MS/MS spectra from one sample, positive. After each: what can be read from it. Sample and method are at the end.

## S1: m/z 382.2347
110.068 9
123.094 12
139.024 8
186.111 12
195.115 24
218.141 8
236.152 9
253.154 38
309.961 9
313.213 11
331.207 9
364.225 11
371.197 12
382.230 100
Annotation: Losses from the precursor: H2O to 364.225. Formula: undetermined. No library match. Retention 148 s.

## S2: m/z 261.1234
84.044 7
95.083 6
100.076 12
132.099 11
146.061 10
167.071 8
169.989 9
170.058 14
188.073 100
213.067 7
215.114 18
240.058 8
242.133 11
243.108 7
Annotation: C14H17N2O3+; most likely C14H16N2O3 as [M+H]+. No structure assigned. Some main peaks are unassigned, so the spectrum may be mixed. Retention 83 s.

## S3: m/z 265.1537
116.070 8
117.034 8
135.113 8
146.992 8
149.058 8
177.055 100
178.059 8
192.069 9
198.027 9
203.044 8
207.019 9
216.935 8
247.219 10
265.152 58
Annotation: By mass alone: 116.070 C5H10NO2+. Tentative formulas, best first: C14H21N2O3+, score 0.08. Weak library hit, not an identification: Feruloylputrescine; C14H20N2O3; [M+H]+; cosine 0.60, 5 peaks. Retention 116 s.

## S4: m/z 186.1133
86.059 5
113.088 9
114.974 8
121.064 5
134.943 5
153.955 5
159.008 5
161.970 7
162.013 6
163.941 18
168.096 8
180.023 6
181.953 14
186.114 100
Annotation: The ion is C9H16NO3+. A better scan would help confirm this. Retention 112 s.

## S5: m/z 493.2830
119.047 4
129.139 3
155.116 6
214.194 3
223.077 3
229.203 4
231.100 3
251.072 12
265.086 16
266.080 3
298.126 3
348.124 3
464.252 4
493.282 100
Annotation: Tentatively O=C1C2c3cc(ccc3OC2c2ccc(O)cc2)C2CC(O)=NCCCN1CCCCNCCCN2 or a related isomer (C28H36N4O4, [M+H]+). A better scan would help confirm this. Retention 149 s.
Peak formulas, by exact mass: 493.282 C28H37N4O4+ (precursor); 464.252 C27H34N3O4+ (CH3N lost); 348.124 C21H18NO4+ (C7H19N3 lost); 265.086 C17H13O3+; 251.072 C16H11O3+; 229.203 C11H25N4O+; 223.077 C15H11O2+; 129.139 C7H17N2+
Possible structures for C28H36N4O4 [M+H]+ (probability): O=C1C2c3cc(ccc3OC2c2ccc(O)cc2)C2CC(O)=NCCCN1CCCCNCCCN2 34%; O=C1CC2NCCCNCCCCN(CCCN1)C(=O)C1c3c(cccc32)OC1c1ccc(O)cc1 10%; O=C1CC2NCCCNCCCCN(CCCN1)C(=O)C=Cc1ccc(O)c(c1)Oc1ccc2cc1 5%; something else 51%

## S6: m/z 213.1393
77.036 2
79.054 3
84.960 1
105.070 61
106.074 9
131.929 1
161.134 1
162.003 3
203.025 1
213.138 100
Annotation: The ion is C14H17N2+. A better scan would help confirm this. Retention 134 s.
Peak formulas, by exact mass: 213.138 C14H17N2+ (precursor); 105.070 C8H9+ (C6H8N2 lost); 79.054 C6H7+ (C8H10N2 lost)
Possible structures for C14H17N2 [M]+ (probability): 3-methyl-1-[(3-methylphenyl)methyl]pyridin-1-ium-2-amine, Cc1cccc(C[n+]2cccc(C)c2N)c1 13%; 4-methyl-1-[(3-methylphenyl)methyl]pyridin-1-ium-2-amine, Cc1cccc(C[n+]2ccc(C)cc2N)c1 13%; 5-methyl-1-[(3-methylphenyl)methyl]pyridin-1-ium-2-amine, Cc1cccc(C[n+]2cc(C)ccc2N)c1 10%; something else 64%

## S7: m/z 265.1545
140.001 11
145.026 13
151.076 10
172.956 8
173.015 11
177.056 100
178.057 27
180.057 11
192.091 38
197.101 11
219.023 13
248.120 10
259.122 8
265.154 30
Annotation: [M+H]+ of C14H20N2O3; probably Feruloylputrescine, COc1cc(C=CC(=O)NCCCCN)ccc1O or a near isomer. Retention 113 s.
Peak formulas, by exact mass: 265.154 C14H21N2O3+ (precursor); 177.056 C10H9O3+ (C4H12N2 lost); 151.076 C9H11O2+ (C5H10N2O lost)
Possible structures for C14H20N2O3 [M+H]+ (probability): Feruloylputrescine, COc1cc(C=CC(=O)NCCCCN)ccc1O 45%; COc1ccc(C=CC(=O)NCCCCN)cc1O 7%; something else 48%

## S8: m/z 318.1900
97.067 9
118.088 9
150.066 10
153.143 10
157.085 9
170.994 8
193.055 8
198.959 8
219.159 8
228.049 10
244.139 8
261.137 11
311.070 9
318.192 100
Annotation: The ion is C15H28NO6+. A better scan would help confirm this. Retention 129 s.

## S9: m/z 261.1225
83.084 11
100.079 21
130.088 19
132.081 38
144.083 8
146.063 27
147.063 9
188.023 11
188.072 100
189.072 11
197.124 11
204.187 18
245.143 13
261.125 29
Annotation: The ion is C14H17N2O3+. A better scan would help confirm this. Retention 80 s.

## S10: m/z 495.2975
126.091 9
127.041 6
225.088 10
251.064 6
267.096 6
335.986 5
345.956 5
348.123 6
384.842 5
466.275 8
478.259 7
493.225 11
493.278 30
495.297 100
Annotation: The ion is C28H39N4O4+. A better scan would help confirm this. Retention 146 s.

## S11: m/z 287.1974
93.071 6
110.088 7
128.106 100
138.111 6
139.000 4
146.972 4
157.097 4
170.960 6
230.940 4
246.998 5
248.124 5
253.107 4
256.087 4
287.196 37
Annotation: Best ion formula, uncertain: C14H27N2O4+. Retention 124 s.
Peak formulas, by exact mass: 287.196 C14H27N2O4+ (precursor); 157.097 C7H13N2O2+ (C7H14O2 lost); 128.106 C7H14NO+ (C7H13NO3 lost)

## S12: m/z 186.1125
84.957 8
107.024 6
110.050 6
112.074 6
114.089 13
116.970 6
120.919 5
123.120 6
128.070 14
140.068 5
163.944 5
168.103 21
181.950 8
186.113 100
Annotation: C9H16NO3+; most likely C9H15NO3 as [M+H]+. No structure assigned. Retention 113 s.

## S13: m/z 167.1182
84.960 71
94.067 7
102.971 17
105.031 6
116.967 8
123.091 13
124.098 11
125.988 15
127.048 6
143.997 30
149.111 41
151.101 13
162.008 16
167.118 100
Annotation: Best ion formula, uncertain: C9H15N2O+. This spectrum alone may not be enough to confirm it. Retention 112 s.

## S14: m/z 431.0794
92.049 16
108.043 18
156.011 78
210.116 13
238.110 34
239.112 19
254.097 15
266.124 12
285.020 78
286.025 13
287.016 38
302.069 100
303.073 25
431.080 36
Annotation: C16H20ClN4O6S+; most likely C16H19ClN4O6S as [M+H]+. No structure assigned. Class: Benzene and substituted derivatives. A better scan would help confirm this. Retention 149 s.
Peak formulas, by exact mass: 431.080 C16H20ClN4O6S+ (precursor); 238.110 C12H17ClN3+ (C4H3NO6S lost); 156.011 C6H6NO2S+; 92.049 C6H6N+

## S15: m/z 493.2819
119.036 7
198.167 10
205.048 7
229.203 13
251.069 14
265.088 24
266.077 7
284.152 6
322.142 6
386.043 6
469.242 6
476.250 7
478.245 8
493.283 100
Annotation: Tentatively O=C1C2c3cc(ccc3OC2c2ccc(O)cc2)C2CC(O)=NCCCN1CCCCNCCCN2 or a related isomer (C28H36N4O4, [M+H]+). A better scan would help confirm this. Retention 148 s.
Peak formulas, by exact mass: 493.283 C28H37N4O4+ (precursor); 229.203 C11H25N4O+; 119.036 C5H3N4+
Possible structures for C28H36N4O4 [M+H]+ (probability): O=C1C2c3cc(ccc3OC2c2ccc(O)cc2)C2CC(O)=NCCCN1CCCCNCCCN2 38%; O=C1CC2NCCCNCCCCN(CCCN1)C(=O)C1c3c(cccc32)OC1c1ccc(O)cc1 11%; O=C1CC2NCCCNCCCCN(CCCN1)C(=O)C=Cc1ccc(O)c(c1)Oc1ccc2cc1 5%; something else 46%

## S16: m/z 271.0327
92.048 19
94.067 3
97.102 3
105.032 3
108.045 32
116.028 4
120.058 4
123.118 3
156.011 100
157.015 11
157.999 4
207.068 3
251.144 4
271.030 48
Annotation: [M+H]+ of C9H10N4O2S2; best candidate, uncertain: sulfamethizole, Cc1nnc(NS(=O)(=O)c2ccc(N)cc2)s1. Class: Benzene and substituted derivatives. A better scan would help confirm this. Retention 133 s.
Peak formulas, by exact mass: 271.030 C9H11N4O2S2+ (precursor); 156.011 C6H6NO2S+ (C3H5N3S lost); 108.045 C6H6NO+ (C3H5N3OS2 lost)
Possible structures for C9H10N4O2S2 [M+H]+ (probability): sulfamethizole, Cc1nnc(NS(=O)(=O)c2ccc(N)cc2)s1 51%; something else 49%

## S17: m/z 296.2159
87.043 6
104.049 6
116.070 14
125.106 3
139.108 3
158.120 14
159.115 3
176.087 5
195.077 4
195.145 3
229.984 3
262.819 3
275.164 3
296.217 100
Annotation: By mass alone: 87.043 C4H7O2+. Formula: undetermined. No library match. Retention 140 s.

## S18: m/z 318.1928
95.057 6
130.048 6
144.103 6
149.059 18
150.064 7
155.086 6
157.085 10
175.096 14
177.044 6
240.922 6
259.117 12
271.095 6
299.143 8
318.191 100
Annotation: The ion is C15H28NO6+. A better scan would help confirm this. Retention 129 s.

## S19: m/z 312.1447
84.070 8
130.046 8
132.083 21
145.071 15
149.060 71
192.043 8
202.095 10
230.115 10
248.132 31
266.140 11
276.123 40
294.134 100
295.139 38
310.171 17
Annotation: C15H22NO6+; most likely C15H21NO6 as [M+H]+. No structure assigned. Retention 52 s.
Peak formulas, by exact mass: 294.134 C15H20NO5+ (H2O lost); 276.123 C15H18NO4+ (2 H2O lost); 266.140 C14H20NO4+ (CH2O2 lost); 149.060 C9H9O2+ (C6H13NO4 lost)

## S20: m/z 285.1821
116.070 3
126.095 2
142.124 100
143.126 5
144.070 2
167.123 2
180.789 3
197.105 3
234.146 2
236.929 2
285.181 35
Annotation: C14H25N2O4+; most likely C14H24N2O4 as [M+H]+. No structure assigned. Class: Carboxylic acids and derivatives. A better scan would help confirm this. Retention 99 s.
Peak formulas, by exact mass: 285.181 C14H25N2O4+ (precursor); 142.124 C8H16NO+ (C6H9NO3 lost)

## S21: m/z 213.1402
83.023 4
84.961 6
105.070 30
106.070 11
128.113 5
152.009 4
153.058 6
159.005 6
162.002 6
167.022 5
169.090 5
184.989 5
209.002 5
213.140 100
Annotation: The ion is C14H17N2+. A better scan would help confirm this. Retention 131 s.

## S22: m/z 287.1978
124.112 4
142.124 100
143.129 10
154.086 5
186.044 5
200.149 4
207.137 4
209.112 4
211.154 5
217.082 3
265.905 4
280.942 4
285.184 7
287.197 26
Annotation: C14H27N2O4+; most likely C14H26N2O4 as [M+H]+. No structure assigned. A better scan would help confirm this. Retention 95 s.
Peak formulas, by exact mass: 287.197 C14H27N2O4+ (precursor); 154.086 C8H12NO2+ (C6H15NO2 lost); 142.124 C8H16NO+ (C6H11NO3 lost); 124.112 C8H14N+ (C6H13NO4 lost)

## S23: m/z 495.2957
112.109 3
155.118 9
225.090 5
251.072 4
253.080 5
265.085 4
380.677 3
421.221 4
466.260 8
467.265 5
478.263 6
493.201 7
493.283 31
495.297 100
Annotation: Best ion formula, uncertain: C28H39N4O4+. A better scan would help confirm this. Retention 145 s.

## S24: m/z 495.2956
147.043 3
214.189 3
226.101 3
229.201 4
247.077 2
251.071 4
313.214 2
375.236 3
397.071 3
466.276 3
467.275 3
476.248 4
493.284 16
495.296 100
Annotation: Best ion formula, uncertain: C28H39N4O4+. A better scan would help confirm this. Retention 144 s.

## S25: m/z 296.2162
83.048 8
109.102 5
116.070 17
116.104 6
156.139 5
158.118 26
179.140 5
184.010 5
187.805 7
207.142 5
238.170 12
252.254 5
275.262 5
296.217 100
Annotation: By mass alone: 109.102 C8H13+. Formula: undetermined. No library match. Retention 142 s.

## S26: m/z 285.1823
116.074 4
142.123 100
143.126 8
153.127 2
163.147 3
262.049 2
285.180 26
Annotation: C14H25N2O4+; most likely C14H24N2O4 as [M+H]+. No structure assigned. A better scan would help confirm this. Retention 102 s.
Peak formulas, by exact mass: 285.180 C14H25N2O4+ (precursor); 142.123 C8H16NO+ (C6H9NO3 lost)

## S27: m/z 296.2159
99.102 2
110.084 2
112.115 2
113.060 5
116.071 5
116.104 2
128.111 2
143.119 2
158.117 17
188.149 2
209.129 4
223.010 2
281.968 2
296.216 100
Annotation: Formula: undetermined. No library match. Retention 141 s.

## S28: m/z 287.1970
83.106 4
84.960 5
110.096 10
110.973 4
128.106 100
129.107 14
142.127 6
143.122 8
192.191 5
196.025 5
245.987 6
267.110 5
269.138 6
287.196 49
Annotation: Best ion formula, uncertain: C14H27N2O4+. A better scan would help confirm this. Retention 114 s.
Peak formulas, by exact mass: 287.196 C14H27N2O4+ (precursor); 128.106 C7H14NO+ (C7H13NO3 lost); 110.096 C7H12N+ (C7H15NO4 lost)

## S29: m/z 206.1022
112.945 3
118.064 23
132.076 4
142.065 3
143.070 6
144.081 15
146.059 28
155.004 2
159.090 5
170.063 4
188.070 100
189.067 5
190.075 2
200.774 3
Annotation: By mass alone: 144.081 C10H10N+. Formula: undetermined. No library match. Retention 61 s.

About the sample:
Organism or sample type: Homo sapiens
Instrument: impact
This injection: clinical group: healthy; method: C18 reverse phase, ESI positive, Maxis Impact HD; time: day 6; material: feces; extract: ethanol-water (9:1)
Data set: Malawi Legume Study
